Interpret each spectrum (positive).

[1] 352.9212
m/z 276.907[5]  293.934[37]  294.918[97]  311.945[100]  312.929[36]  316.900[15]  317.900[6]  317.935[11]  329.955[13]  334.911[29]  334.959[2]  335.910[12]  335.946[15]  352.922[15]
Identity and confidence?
Likely inorganic or metal-containing ion. (p = 0.80). Retention time: 807 s.

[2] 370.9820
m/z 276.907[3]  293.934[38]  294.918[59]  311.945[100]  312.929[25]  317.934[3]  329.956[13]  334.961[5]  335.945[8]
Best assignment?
Likely inorganic or metal-containing ion. (p = 0.80). Retention time: 801 s.

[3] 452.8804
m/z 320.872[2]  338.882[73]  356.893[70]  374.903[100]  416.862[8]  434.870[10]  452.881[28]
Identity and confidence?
Likely inorganic or metal-containing ion. (p = 0.80). Retention time: 809 s.

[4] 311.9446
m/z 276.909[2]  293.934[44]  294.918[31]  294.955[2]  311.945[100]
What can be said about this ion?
Likely inorganic or metal-containing ion. (p = 0.80). Retention time: 793 s.

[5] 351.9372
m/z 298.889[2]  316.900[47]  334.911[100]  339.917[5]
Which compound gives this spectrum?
Likely inorganic or metal-containing ion. (p = 0.80). Retention time: 794 s.

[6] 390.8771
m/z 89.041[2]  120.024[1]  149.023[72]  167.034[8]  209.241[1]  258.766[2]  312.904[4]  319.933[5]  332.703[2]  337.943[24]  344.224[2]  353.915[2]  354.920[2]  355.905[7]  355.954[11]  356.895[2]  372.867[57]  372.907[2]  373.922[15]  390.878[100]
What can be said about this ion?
Likely inorganic or metal-containing ion. (p = 0.80). Retention time: 798 s.

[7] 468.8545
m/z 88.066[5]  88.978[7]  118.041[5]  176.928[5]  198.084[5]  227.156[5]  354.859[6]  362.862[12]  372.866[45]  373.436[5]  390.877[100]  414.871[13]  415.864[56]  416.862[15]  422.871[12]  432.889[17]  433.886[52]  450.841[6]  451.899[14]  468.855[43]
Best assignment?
Likely inorganic or metal-containing ion. (p = 0.80). Retention time: 818 s.

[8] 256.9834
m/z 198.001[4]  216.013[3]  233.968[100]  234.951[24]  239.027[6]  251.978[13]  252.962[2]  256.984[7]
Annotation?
Likely inorganic or metal-containing ion. (p = 0.80). Retention time: 797 s.

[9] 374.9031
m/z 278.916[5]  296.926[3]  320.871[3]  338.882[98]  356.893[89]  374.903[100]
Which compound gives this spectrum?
Likely inorganic or metal-containing ion. (p = 0.80). Retention time: 795 s.

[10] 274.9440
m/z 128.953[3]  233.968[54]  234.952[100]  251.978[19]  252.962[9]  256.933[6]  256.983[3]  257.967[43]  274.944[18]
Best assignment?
Likely inorganic or metal-containing ion. (p = 0.80). Retention time: 801 s.

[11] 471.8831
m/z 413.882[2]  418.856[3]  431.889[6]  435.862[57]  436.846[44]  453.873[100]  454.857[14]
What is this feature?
Likely inorganic or metal-containing ion. (p = 0.80). Retention time: 797 s.

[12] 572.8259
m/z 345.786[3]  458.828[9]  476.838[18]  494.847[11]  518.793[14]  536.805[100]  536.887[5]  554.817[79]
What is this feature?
Likely inorganic or metal-containing ion. (p = 0.80). Retention time: 796 s.

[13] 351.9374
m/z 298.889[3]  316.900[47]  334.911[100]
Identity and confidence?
Likely inorganic or metal-containing ion. (p = 0.80). Retention time: 819 s.

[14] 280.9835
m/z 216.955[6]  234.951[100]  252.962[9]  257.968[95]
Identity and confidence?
Likely inorganic or metal-containing ion. (p = 0.80). Retention time: 815 s.

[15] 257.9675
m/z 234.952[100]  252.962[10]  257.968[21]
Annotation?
Likely inorganic or metal-containing ion. (p = 0.65). Retention time: 799 s.

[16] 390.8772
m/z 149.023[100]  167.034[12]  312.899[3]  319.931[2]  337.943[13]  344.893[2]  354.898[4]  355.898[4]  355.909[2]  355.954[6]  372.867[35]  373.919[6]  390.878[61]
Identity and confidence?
Likely inorganic or metal-containing ion. (p = 0.80). Retention time: 823 s.

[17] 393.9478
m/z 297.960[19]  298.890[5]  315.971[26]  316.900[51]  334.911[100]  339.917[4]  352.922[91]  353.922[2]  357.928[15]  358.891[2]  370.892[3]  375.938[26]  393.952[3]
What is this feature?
Likely inorganic or metal-containing ion. (p = 0.80). Retention time: 803 s.

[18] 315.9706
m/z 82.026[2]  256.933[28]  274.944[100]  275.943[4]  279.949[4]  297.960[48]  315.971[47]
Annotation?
Likely inorganic or metal-containing ion. (p = 0.80). Retention time: 798 s.

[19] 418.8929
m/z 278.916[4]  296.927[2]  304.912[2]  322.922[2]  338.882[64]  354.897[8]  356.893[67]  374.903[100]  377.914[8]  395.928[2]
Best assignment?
Likely inorganic or metal-containing ion. (p = 0.80). Retention time: 795 s.

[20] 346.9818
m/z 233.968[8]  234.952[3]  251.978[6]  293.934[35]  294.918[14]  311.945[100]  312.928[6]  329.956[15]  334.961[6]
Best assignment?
Likely inorganic or metal-containing ion. (p = 0.80). Retention time: 796 s.

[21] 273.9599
m/z 238.923[2]  256.934[100] [C9H3Cl2N2OS+]  273.960[10] [precursor]
Which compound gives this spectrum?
Tentative composition C9H6Cl2N3OS+. (p = 0.52). Retention time: 796 s.

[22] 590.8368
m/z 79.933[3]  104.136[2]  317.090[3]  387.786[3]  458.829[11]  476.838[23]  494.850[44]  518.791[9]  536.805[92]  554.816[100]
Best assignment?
Likely inorganic or metal-containing ion. (p = 0.80). Retention time: 806 s.

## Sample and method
Source given for the study: environmental samples
Acquired on: Q Exactive
Study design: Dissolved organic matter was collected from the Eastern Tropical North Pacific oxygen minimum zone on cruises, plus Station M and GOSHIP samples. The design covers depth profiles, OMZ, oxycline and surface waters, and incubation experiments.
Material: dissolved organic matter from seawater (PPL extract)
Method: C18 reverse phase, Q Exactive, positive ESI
Extract: solid phase extraction (PPL), methanol
Project: Lab ETNP 2017 and 2018
